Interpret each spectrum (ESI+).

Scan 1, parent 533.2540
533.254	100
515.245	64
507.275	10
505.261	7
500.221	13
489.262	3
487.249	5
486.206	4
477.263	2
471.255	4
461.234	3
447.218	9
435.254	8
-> C33H33N4O3+; most likely C33H32N4O3 as [M+H]+. No structure assigned. Class: Tetrapyrroles and derivatives. A better scan would help confirm this. Confidence 0.74. Retention time: 17.0 min.
Peak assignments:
435.254: C29H31N4+ (C4H2O3 lost)
447.218: C29H27N4O+ (C4H6O2 lost)
461.234: C30H29N4O+ (C3H4O2 lost)
471.255: C32H31N4+ (CH2O3 lost)
487.249: C32H31N4O+ (CH2O2 lost)
489.262: C32H33N4O+ (CO2 lost)
500.221: C32H28N4O2+•
505.261: C32H33N4O2+ (CO lost)
515.245: C33H31N4O2+ (H2O lost)
533.254: C33H33N4O3+ precursor

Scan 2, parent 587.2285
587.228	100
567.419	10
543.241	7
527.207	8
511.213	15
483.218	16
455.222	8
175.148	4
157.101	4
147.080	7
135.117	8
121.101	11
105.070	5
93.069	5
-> Best ion formula, uncertain: C25H40NaO14+. A better scan would help confirm this. Confidence 0.69. Retention time: 16.9 min.
Peak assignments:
93.069: C7H9+
105.070: C8H9+
121.101: C9H13+
135.117: C10H15+
147.080: C10H11O+
157.101: C12H13+
175.148: C13H19+
455.222: C21H36NaO9+
483.218: C22H36NaO10+
511.213: C23H36NaO11+ (C2H4O3 lost)
527.207: C23H36NaO12+ (C2H4O2 lost)
543.241: C24H40NaO12+ (CO2 lost)
587.228: C25H40NaO14+ precursor

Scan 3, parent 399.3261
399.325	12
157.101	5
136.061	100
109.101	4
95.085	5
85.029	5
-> Best ion formula, uncertain: C27H43O2+. This spectrum alone may not be enough to confirm it. Much of the strong signal is not assigned to this ion. Retention time: 15.4 min.

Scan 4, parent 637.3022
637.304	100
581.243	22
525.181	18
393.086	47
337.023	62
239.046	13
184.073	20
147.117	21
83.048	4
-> Small ions: 147.117 C11H15+. Candidate ion formulas, none certain: C27H50NaO15+ (100% of fragment height). Retention time: 16.4 min.

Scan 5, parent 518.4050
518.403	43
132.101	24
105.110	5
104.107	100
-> Tentatively LDGCC 18:0, CCCCCCCCCCCCCCCCCC(=O)OCC(O)COC(OCC[N+](C)(C)C)C(=O)[O-] or a related isomer (C28H55NO7, [M+H]+). Confidence 0.63. Retention time: 15.5 min.
Peak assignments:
104.107: C5H14NO+
132.101: C6H14NO2+
518.403: C28H56NO7+ precursor
Ranked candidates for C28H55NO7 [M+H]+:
LDGCC 18:0, CCCCCCCCCCCCCCCCCC(=O)OCC(O)COC(OCC[N+](C)(C)C)C(=O)[O-] (63%)
none of these (37%)

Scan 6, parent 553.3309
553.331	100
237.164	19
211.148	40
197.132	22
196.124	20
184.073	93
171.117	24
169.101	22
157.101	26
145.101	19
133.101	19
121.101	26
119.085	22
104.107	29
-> Small ions: 171.117 C13H15+, 169.101 C13H13+, 157.101 C12H13+, 145.101 C11H13+, 133.101 C10H13+, 121.101 C9H13+, 119.085 C9H11+, 104.107 C5H14NO+. Retention time: 15.4 min.

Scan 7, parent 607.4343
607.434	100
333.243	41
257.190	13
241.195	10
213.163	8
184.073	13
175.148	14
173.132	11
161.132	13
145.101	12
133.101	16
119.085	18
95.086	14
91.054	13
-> Small ions: 173.132 C13H17+, 161.132 C12H17+, 145.101 C11H13+, 133.101 C10H13+, 119.085 C9H11+, 95.086 C7H11+, 91.054 C7H7+. Candidate ion formulas, none certain: C32H64O8P+ (100% of fragment height); C39H59O5+ (100% of fragment height). Retention time: 16.9 min.

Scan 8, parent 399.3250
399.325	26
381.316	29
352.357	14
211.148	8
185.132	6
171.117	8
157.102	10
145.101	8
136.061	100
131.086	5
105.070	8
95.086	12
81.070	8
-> Best ion formula, uncertain: C27H43O2+. This spectrum alone may not be enough to confirm it. Much of the strong signal is not assigned to this ion. Retention time: 15.6 min.

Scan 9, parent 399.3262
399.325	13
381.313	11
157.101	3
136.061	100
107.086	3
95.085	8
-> Best ion formula, uncertain: C27H43O2+. This spectrum alone may not be enough to confirm it. Much of the strong signal is not assigned to this ion. Retention time: 15.4 min.

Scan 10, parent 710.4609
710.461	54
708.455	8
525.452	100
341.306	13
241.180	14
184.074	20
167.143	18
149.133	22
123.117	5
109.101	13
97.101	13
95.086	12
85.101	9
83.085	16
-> A weak lead: PS 29:0;O, C35H68NO11P, [M+H]+. Confidence 0.57. Retention time: 16.0 min.
Peak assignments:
83.085: C6H11+
85.101: C6H13+
95.086: C7H11+
97.101: C7H13+
109.101: C8H13+
123.117: C9H15+
149.133: C11H17+
167.143: C11H19O+
241.180: C14H25O3+
341.306: C21H41O3+
525.452: C32H61O5+

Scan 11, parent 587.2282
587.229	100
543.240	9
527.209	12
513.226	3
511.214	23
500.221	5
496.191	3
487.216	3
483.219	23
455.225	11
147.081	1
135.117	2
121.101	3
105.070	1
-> Best ion formula, uncertain: C35H31N4O5+. A better scan would help confirm this. Confidence 0.73. Retention time: 17.1 min.
Peak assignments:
105.070: C8H9+
121.101: C9H13+
135.117: C10H15+
147.081: C10H11O+
455.225: C31H27N4+
487.216: C33H29NO3+•
496.191: C34H26NO3+ (CH5N3O2 lost)
500.221: C34H30NO3+ (CHN3O2 lost)
511.214: C33H27N4O2+ (C2H4O3 lost)
513.226: C33H29N4O2+ (C2H2O3 lost)
527.209: C33H27N4O3+ (C2H4O2 lost)
543.240: C34H31N4O3+ (CO2 lost)
587.229: C35H31N4O5+ precursor
Ranked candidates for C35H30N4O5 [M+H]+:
C=CC1=C(C)c2cc3[nH]c(c(C=CC(=O)O)c3C)c3c4nc(cc5[nH]c(cc1n2)c(C)c5C=C)C(C)=C4C(=O)C3C(=O)OC (27%)
none of these (73%)

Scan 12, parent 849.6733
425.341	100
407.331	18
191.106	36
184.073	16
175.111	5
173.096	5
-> Best ion formula, uncertain: C58H89O4+. Class: Steroids and steroid derivatives. Confidence 0.75. Retention time: 17.0 min.
Peak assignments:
173.096: C12H13O+
175.111: C12H15O+
191.106: C12H15O2+
407.331: C29H43O+
425.341: C29H45O2+

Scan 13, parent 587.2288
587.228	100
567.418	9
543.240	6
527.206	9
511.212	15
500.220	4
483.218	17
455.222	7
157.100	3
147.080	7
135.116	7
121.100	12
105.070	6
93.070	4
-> Best ion formula, uncertain: C25H40NaO14+. A better scan would help confirm this. Confidence 0.72. Retention time: 16.9 min.
Peak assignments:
93.070: C7H9+
105.070: C8H9+
121.100: C9H13+
135.116: C10H15+
147.080: C10H11O+
157.100: C12H13+
455.222: C21H36NaO9+
483.218: C22H36NaO10+
500.220: C22H37NaO11+•
511.212: C23H36NaO11+ (C2H4O3 lost)
527.206: C23H36NaO12+ (C2H4O2 lost)
543.240: C24H40NaO12+ (CO2 lost)
587.228: C25H40NaO14+ precursor

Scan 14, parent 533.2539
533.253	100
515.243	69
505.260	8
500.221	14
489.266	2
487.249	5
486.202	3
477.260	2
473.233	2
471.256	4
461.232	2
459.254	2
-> C33H33N4O3+; most likely C33H32N4O3 as [M+H]+. No structure assigned. Class: Tetrapyrroles and derivatives. Confidence 0.80. Retention time: 16.7 min.
Peak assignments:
471.256: C32H31N4+ (CH2O3 lost)
487.249: C32H31N4O+ (CH2O2 lost)
500.221: C32H28N4O2+•
505.260: C32H33N4O2+ (CO lost)
515.243: C33H31N4O2+ (H2O lost)
533.253: C33H33N4O3+ precursor

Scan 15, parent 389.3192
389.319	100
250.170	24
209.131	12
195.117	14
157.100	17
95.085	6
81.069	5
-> Best ion formula, uncertain: C29H41+. Possibly formed in the source. Confidence 0.74. Retention time: 16.1 min.
Peak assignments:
81.069: C6H9+
95.085: C7H11+
157.100: C12H13+
195.117: C15H15+
209.131: C16H17+
389.319: C29H41+ precursor

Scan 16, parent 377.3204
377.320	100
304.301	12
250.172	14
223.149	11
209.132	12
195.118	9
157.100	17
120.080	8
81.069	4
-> Small ions: 157.100 C12H13+, 120.080 C8H10N+, 81.069 C6H9+. Retention time: 16.0 min.

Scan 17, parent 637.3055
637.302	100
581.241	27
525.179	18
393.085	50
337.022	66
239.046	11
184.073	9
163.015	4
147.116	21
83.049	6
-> Tentatively CC(C)(C)c1ccc(OP2(=O)OCC3(CO2)COP(=O)(Oc2ccc(C(C)(C)C)cc2C(C)(C)C)OC3)c(C(C)(C)C)c1 (C33H50O8P2, [M+H]+). Confidence 0.63. Retention time: 16.5 min.
Peak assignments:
83.049: C5H7O+
147.116: C11H15+
163.015: C5H8O4P+
239.046: C11H12O4P+
337.022: C11H15O8P2+
393.085: C15H23O8P2+
525.179: C25H35O8P2+
581.241: C29H43O8P2+ (C4H8 lost)
637.302: C33H51O8P2+ precursor
Ranked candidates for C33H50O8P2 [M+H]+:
CC(C)(C)c1ccc(OP2(=O)OCC3(CO2)COP(=O)(Oc2ccc(C(C)(C)C)cc2C(C)(C)C)OC3)c(C(C)(C)C)c1 (63%)
none of these (37%)

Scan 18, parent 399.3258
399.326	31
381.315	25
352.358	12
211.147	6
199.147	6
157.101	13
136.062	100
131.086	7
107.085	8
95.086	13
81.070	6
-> Best ion formula, uncertain: C27H43O2+. This spectrum alone may not be enough to confirm it. Much of the strong signal is not assigned to this ion. Retention time: 15.6 min.

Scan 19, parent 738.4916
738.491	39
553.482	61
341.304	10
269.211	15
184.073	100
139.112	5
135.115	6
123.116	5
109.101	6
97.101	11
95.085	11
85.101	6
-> Small ions: 109.101 C8H13+, 97.101 C7H13+, 95.085 C7H11+, 85.101 C6H13+. Candidate ion formulas, none certain: C37H73NO11P+ (94% of fragment height). Retention time: 17.2 min.

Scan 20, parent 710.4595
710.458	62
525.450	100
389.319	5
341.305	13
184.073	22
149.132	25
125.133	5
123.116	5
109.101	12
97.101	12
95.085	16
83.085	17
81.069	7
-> A weak lead: PS 29:0;O, C35H68NO11P, [M+H]+. Confidence 0.56. Retention time: 16.0 min.
Peak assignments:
81.069: C6H9+
83.085: C6H11+
95.085: C7H11+
97.101: C7H13+
109.101: C8H13+
125.133: C9H17+
149.132: C11H17+
341.305: C21H41O3+
525.450: C32H61O5+
710.458: C35H69NO11P+ precursor

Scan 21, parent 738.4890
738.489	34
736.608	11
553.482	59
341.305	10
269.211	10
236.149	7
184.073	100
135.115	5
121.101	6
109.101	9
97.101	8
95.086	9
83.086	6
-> Small ions: 121.101 C9H13+, 109.101 C8H13+, 97.101 C7H13+, 95.086 C7H11+, 83.086 C6H11+. Candidate ion formulas, none certain: C37H73NO11P+ (88% of fragment height). Retention time: 17.1 min.

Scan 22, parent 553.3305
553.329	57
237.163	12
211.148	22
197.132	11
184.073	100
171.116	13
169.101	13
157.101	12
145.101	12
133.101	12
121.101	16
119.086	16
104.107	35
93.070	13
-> Small ions: 171.116 C13H15+, 169.101 C13H13+, 157.101 C12H13+, 145.101 C11H13+, 133.101 C10H13+, 121.101 C9H13+, 119.086 C9H11+, 104.107 C5H14NO+, 93.070 C7H9+. Retention time: 15.4 min.

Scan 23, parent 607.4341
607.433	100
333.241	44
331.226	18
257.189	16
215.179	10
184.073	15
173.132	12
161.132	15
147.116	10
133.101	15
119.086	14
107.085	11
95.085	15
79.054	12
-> Candidate ion formulas, none certain: C32H64O8P+ (100% of fragment height); C39H59O5+ (100% of fragment height). If right, neutral C32H63O8P, [M+H]+. Assuming C32H64O8P+: peaks explained: 333.241 C21H33O3+, 331.226 C21H31O3+, 257.189 C18H25O+, 215.179 C16H23+, 173.132 C13H17+, 161.132 C12H17+, 147.116 C11H15+, 133.101 C10H13+, 119.086 C9H11+, 107.085 C8H11+, 95.085 C7H11+, 79.054 C6H7+. Retention time: 16.9 min.

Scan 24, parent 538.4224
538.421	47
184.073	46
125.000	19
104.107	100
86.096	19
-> C28H61NO6P+; most likely C28H60NO6P as [M+H]+. No structure assigned. Class: Glycerophospholipids. Confidence 0.88. Retention time: 16.2 min.
Peak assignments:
86.096: C5H12N+
104.107: C5H14NO+
125.000: C2H6O4P+
538.421: C28H61NO6P+ precursor

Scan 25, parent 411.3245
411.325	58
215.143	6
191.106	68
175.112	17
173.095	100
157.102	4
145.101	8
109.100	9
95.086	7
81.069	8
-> Composition C28H43O2+; not identified further. Class: Steroids and steroid derivatives. Confidence 1.00. Retention time: 16.6 min.
Peak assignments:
81.069: C6H9+
95.086: C7H11+
109.100: C8H13+
145.101: C11H13+
173.095: C12H13O+
175.112: C12H15O+
191.106: C12H15O2+
215.143: C15H19O+
411.325: C28H43O2+ precursor
Ranked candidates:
Ergosterol peroxide, CC(C)C(C)C=CC(C)C1CCC2C1(C)CCC1C23C=CC2(CC(O)CCC12C)OO3 as [M+H-H2O]+ (26%)
C=C(CCC(C)C1CCC2C3=C(CCC21C)C1(C)CCC(O)CC1=CC3=O)C(C)C as [M+H]+ (in silico) (12%)
none of these (62%)

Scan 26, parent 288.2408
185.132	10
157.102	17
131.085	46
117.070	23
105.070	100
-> Unassigned. Retention time: 15.8 min.

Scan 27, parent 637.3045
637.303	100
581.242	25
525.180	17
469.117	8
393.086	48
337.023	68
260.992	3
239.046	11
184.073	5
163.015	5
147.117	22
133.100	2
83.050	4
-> Tentatively CC(C)(C)c1ccc(OP2(=O)OCC3(CO2)COP(=O)(Oc2ccc(C(C)(C)C)cc2C(C)(C)C)OC3)c(C(C)(C)C)c1 (C33H50O8P2, [M+H]+). Confidence 0.63. Retention time: 16.5 min.
Peak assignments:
83.050: C5H7O+
147.117: C11H15+
163.015: C5H8O4P+
239.046: C11H12O4P+
337.023: C11H15O8P2+
393.086: C15H23O8P2+
469.117: C21H27O8P2+
525.180: C25H35O8P2+
581.242: C29H43O8P2+ (C4H8 lost)
637.303: C33H51O8P2+ precursor
Ranked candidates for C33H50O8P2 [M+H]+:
CC(C)(C)c1ccc(OP2(=O)OCC3(CO2)COP(=O)(Oc2ccc(C(C)(C)C)cc2C(C)(C)C)OC3)c(C(C)(C)C)c1 (63%)
none of these (37%)

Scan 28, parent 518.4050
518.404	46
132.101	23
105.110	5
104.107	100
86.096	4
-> Tentatively LDGCC 18:0, CCCCCCCCCCCCCCCCCC(=O)OCC(O)COC(OCC[N+](C)(C)C)C(=O)[O-] or a related isomer (C28H55NO7, [M+H]+). Confidence 0.61. Retention time: 15.5 min.
Peak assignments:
86.096: C5H12N+
104.107: C5H14NO+
132.101: C6H14NO2+
518.404: C28H56NO7+ precursor
Ranked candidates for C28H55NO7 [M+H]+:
LDGCC 18:0, CCCCCCCCCCCCCCCCCC(=O)OCC(O)COC(OCC[N+](C)(C)C)C(=O)[O-] (61%)
none of these (39%)

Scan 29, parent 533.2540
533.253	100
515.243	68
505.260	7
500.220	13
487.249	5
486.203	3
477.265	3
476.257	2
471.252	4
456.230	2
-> C33H33N4O3+; most likely C33H32N4O3 as [M+H]+. No structure assigned. Class: Tetrapyrroles and derivatives. Confidence 0.80. Retention time: 16.7 min.
Peak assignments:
487.249: C32H31N4O+ (CH2O2 lost)
500.220: C32H28N4O2+•
505.260: C32H33N4O2+ (CO lost)
515.243: C33H31N4O2+ (H2O lost)
533.253: C33H33N4O3+ precursor

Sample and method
Sample origin: Orbicella faveolata
MS platform: impact II
Preparation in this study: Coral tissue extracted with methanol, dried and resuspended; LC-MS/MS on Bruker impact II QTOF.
Run details: setting: ECA; material: coral tissue extract; health: healthy (SCTLD absent); treatment: amoxicillin and epoxy; time: Fall
Study: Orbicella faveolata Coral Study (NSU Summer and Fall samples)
